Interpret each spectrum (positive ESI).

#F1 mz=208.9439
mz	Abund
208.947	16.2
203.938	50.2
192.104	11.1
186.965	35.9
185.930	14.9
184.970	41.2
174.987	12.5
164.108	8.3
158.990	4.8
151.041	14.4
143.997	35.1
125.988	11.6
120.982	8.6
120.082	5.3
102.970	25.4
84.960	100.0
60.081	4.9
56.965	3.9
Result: Reads as inorganic or metal-containing ion. (p = 0.80). Retention 1.7 min.

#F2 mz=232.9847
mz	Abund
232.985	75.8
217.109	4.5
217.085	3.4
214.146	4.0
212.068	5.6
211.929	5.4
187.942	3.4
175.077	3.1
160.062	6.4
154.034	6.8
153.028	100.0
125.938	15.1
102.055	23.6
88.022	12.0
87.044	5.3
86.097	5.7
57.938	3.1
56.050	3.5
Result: Neutral losses: SO3 to 153.028. Low-mass fragments fit 153.028 C6H5N2O3+. Retention 1.9 min.

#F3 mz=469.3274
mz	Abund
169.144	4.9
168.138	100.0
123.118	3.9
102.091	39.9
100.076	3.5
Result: Formula candidates: C25H45N2O6+, score 0.31. Retention 1.8 min.

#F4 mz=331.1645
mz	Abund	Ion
331.164	15.9	precursor
314.137	4.8	C18H20NO4+ (loss of NH3)
299.138	16.0	C17H19N2O3+ (loss of CH4O)
296.127	12.3	C18H18NO3+ (loss of H2O + NH3)
283.115	5.7
282.116	17.5
281.128	7.3	C17H17N2O2+ (loss of CH6O2)
271.148	3.6
268.133	3.5
255.120	20.4
254.117	100.0	C16H16NO2+ (loss of C2H7NO2)
240.121	4.8
240.104	4.6
239.117	27.6	C15H15N2O+ (loss of C3H8O3)
239.096	5.1
236.106	3.9
224.107	9.4	C15H14NO+ (loss of C3H9NO3)
212.108	3.5
Result: C18H23N2O4+; most likely C18H22N2O4 as [M+H]+. No structure assigned. (p = 0.82). Retention 1.8 min.

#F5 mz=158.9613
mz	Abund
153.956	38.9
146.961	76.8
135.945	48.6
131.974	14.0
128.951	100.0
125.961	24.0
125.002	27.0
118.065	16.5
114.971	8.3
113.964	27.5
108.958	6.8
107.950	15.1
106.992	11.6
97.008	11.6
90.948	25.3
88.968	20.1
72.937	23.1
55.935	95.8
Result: Reads as inorganic or metal-containing ion. (p = 0.80). Retention 1.8 min.

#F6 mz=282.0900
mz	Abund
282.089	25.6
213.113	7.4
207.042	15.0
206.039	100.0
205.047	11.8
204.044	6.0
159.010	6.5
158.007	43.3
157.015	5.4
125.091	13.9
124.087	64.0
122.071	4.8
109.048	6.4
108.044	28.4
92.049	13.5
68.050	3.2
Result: Formula candidates: C12H16N3O3S+, score 0.42. Low-mass fragments fit 92.049 C6H6N+. Retention 1.9 min.

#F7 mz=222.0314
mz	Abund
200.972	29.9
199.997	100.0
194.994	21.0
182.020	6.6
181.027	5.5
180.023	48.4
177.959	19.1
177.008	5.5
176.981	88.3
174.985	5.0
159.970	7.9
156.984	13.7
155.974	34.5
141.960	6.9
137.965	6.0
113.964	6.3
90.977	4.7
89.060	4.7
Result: Ion formula C11H9ClNO2+; adduct and structure open. This ion alone may not settle the call. Some main peaks are unassigned, so the spectrum may be mixed. Retention 1.9 min.

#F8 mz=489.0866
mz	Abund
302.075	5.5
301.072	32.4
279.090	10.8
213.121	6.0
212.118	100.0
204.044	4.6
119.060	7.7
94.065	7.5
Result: Low-mass fragments fit 119.060 C7H7N2+, 94.065 C6H8N+. Retention 1.9 min.

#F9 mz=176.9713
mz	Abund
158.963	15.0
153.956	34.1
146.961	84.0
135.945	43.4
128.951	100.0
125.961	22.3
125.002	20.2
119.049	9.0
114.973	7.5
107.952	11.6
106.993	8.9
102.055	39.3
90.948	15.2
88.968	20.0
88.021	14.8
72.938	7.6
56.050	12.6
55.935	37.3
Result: Reads as inorganic or metal-containing ion. (p = 0.80). Retention 1.9 min.

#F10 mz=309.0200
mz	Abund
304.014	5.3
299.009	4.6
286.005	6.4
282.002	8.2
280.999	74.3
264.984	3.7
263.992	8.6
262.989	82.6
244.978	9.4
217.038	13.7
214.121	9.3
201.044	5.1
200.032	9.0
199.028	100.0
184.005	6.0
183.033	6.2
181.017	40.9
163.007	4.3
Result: Reads as metal adduct ion. (p = 0.51). Retention 1.9 min.

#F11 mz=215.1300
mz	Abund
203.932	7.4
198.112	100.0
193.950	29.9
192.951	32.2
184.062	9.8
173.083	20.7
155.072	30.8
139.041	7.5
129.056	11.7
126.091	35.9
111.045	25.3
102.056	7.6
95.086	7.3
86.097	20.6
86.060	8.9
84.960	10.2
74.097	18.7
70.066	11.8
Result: Neutral losses: C3H6 to 173.083. Low-mass fragments fit 95.086 C7H11+, 86.097 C5H12N+, 74.097 C4H12N+, 70.066 C4H8N+. Retention 1.7 min.

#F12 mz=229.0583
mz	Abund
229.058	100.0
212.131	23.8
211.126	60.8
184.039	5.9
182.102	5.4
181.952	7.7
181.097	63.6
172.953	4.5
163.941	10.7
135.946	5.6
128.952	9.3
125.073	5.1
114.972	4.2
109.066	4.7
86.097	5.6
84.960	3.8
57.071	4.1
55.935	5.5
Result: Unassigned. Retention 1.7 min.

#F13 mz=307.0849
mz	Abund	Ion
307.085	100.0	precursor
242.111	2.6
241.108	13.4	C13H13N4O+ (loss of H2O2S)
205.047	2.9
204.044	37.3	C6H10N3O3S+ (loss of C7H5N)
185.010	2.1
184.006	23.0	C7H6NO3S+ (piece *S(=O)(=O)c1ccc(NC=O)cc1)
148.050	10.8	C7H6N3O+ (loss of C6H9NO2S)
138.055	3.8	C7H8NO2+ (loss of C6H7N3OS)
136.039	9.9	C7H6NO2+ (loss of C6H9N3OS)
125.090	2.2
124.087	33.4	C6H10N3+ (piece *Nc1nc(C)cc(C)n1)
123.079	10.5	C6H9N3+•
122.071	2.7	C6H8N3+ (piece *Nc1nc(C)cc(C)n1)
120.044	7.2	C7H6NO+ (piece *c1ccc(NC=O)cc1)
108.044	1.8	C6H6NO+ (loss of C7H9N3O2S)
93.033	4.3	C6H5O+
65.039	2.9	C5H5+
Result: Likely Cc1cc(C)nc(NS(=O)(=O)c2ccc(NC=O)cc2)n1 (C13H14N4O3S, [M+H]+). Class: Benzene and substituted derivatives. (p = 0.73). Retention 1.8 min.
Chance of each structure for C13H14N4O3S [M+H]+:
- Cc1cc(C)nc(NS(=O)(=O)c2ccc(NC=O)cc2)n1 73%
- other 27%

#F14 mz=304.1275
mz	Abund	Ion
286.924	6.1
281.917	6.5
263.905	60.2
241.099	4.6
205.761	4.7
175.088	6.9
158.062	9.1
147.078	19.3	C8H9N3+•
131.070	5.2
130.065	100.0	C9H8N+ (loss of C6H10N2O4)
130.051	17.5
129.067	9.9
81.070	3.9
69.071	4.6	C5H9+
56.985	3.1
Result: Ion formula probably C15H18N3O4+. A better scan would help confirm this. (p = 0.67). Retention 1.8 min.
Chance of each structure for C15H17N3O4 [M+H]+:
- indol-3-ylacetylglutamine, NC(=O)CCC(NC(=O)Cc1c[nH]c2ccccc12)C(=O)O 44%
- other 56%

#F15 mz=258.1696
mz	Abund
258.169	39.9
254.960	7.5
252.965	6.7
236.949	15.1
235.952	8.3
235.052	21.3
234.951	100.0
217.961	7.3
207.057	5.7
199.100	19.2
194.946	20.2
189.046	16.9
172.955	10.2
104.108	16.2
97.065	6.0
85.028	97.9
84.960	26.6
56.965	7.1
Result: Ion formula C13H24NO4+; adduct and structure open. Some main peaks are unassigned, so the spectrum may be mixed. Retention 1.6 min.

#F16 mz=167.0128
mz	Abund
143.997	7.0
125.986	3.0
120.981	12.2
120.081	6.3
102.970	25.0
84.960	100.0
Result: Reads as inorganic or metal-containing ion. (p = 0.80). Retention 1.8 min.

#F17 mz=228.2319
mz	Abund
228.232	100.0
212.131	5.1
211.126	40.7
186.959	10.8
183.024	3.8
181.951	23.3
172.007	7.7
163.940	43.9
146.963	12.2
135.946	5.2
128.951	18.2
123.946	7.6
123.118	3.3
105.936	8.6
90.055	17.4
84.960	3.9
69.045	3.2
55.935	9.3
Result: Reads as inorganic or metal-containing ion. (p = 0.80). Retention 1.6 min.

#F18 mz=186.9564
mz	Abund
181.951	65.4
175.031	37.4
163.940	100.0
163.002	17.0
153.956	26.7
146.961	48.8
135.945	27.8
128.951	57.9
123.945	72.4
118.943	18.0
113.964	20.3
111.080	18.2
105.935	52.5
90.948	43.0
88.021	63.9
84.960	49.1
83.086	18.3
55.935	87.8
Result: Reads as inorganic or metal-containing ion. (p = 0.80). Retention 1.8 min.

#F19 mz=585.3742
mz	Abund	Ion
585.374	26.8	precursor
402.221	3.1
302.200	3.6
284.189	9.0
202.107	32.2	C9H16NO4+
145.051	4.0
128.108	4.2
123.117	15.5	C9H15+
103.095	6.1
102.091	100.0	C5H12NO+
84.081	10.0	C5H10N+
81.070	4.8	C6H9+
Result: Ion formula probably C30H53N2O9+. (p = 0.69). Retention 1.7 min.
Chance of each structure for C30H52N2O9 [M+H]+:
- CC1(C)CC(OC(=O)CCC(=O)OC2CC(C)(C)N(CCOC(=O)CCC(=O)O)C(C)(C)C2)CC(C)(C)N1CCO (in silico) 10%
- other 90%

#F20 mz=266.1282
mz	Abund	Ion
266.128	100.0	precursor
220.909	2.0
196.096	4.6
195.092	29.6	C13H11N2+ (loss of C3H5NO)
Result: C16H16N3O+; most likely C16H15N3O as [M+H]+. No structure assigned. (p = 0.85). Retention 1.9 min.

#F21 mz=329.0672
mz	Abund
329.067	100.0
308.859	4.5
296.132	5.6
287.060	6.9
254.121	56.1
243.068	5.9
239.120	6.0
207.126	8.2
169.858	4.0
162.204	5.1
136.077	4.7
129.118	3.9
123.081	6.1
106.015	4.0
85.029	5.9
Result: Ion formula C13H14N4NaO3S+; adduct and structure open. This ion alone may not settle the call. Retention 1.8 min.

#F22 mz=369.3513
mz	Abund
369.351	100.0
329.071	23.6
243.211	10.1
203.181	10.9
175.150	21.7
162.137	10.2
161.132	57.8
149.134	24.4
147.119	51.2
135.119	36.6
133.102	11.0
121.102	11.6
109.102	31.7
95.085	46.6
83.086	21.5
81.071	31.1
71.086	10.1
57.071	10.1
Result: Ion formula C27H45+; adduct and structure open. A better scan would help confirm this. Retention 1.8 min.

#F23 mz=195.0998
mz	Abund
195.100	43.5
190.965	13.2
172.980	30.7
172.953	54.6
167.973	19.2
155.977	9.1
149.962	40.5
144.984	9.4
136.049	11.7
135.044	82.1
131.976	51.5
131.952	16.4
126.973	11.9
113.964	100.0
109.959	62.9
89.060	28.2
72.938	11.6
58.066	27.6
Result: Low-mass fragments fit 89.060 C4H9O2+, 58.066 C3H8N+. Retention 1.8 min.

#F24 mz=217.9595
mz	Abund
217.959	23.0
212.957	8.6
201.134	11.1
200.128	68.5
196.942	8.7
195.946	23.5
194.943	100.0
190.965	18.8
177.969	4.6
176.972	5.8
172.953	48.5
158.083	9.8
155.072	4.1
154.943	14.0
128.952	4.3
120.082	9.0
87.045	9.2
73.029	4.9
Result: Reads as inorganic or metal-containing ion. (p = 0.80). Retention 1.8 min.

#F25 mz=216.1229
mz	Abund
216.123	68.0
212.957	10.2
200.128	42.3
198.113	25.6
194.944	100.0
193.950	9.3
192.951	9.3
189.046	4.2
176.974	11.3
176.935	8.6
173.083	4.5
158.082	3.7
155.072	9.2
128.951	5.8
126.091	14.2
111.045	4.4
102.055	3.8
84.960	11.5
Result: Ion formula C10H18NO4+; adduct and structure open. A better scan would help confirm this. Retention 1.7 min.

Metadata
Species: Homo sapiens
MS platform: Q Exactive
Preparation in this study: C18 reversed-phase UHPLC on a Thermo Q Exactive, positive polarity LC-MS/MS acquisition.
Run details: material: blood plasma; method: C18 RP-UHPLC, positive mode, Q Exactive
Title: ONR HumanStudy
Accession: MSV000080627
